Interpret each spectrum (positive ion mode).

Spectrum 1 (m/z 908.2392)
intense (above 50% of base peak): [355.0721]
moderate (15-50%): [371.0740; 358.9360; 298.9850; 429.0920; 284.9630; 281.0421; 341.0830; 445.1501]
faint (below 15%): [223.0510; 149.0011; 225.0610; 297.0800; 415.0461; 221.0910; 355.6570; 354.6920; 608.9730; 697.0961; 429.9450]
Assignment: Reads as siloxane background ion. This scan alone may not settle the call. RT = 13.6 min

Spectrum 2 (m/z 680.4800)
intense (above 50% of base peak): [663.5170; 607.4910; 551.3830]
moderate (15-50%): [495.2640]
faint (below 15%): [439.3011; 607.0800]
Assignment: Ion formula probably C42H67NO4P+. Another ion of the same compound would help confirm this. RT = 13.5 min

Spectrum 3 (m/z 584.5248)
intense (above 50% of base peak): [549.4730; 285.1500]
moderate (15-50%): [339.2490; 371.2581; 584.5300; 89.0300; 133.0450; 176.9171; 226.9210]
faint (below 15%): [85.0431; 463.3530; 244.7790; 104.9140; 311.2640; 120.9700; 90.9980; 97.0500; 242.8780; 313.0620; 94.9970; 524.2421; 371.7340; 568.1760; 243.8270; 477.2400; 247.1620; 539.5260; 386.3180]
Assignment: Ion formula probably C35H70NO5+. Much of the strong signal is not assigned to this ion. RT = 13.5 min

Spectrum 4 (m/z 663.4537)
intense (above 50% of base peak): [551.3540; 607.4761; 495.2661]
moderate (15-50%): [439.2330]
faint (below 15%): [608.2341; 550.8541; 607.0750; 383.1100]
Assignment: Ion formula C42H64O4P+; adduct and structure open. This scan alone may not settle the call. RT = 13.6 min

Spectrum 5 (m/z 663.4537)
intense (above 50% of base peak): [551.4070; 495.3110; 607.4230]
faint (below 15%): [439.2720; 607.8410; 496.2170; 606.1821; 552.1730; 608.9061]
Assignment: Ion formula C42H64O4P+; adduct and structure open. This scan alone may not settle the call. RT = 13.5 min

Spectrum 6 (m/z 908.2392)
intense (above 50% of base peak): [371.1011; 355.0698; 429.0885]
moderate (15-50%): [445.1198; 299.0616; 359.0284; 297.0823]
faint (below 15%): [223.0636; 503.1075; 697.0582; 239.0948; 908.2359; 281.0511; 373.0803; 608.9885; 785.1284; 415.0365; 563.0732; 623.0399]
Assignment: Reads as siloxane background ion. RT = 13.6 min

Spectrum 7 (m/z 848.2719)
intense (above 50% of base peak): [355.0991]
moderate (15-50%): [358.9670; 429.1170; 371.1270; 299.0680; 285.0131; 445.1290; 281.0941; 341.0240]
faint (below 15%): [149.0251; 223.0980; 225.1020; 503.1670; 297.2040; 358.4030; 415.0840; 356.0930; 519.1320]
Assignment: Reads as siloxane background ion. This scan alone may not settle the call. RT = 13.6 min

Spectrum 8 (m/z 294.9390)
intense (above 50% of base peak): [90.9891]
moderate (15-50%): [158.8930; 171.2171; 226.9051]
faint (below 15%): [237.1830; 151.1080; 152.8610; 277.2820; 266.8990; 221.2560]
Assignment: Reads as inorganic or metal-containing ion. This scan alone may not settle the call. RT = 13.6 min

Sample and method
Organism: Komagataella phaffii
Instrument: Orbitrap ID-X
Method: reverse phase, positive mode, MSn (MS3) on Orbitrap ID-X
Material: yeast cells
Title: Komagataella phaffii lipids RP IDX
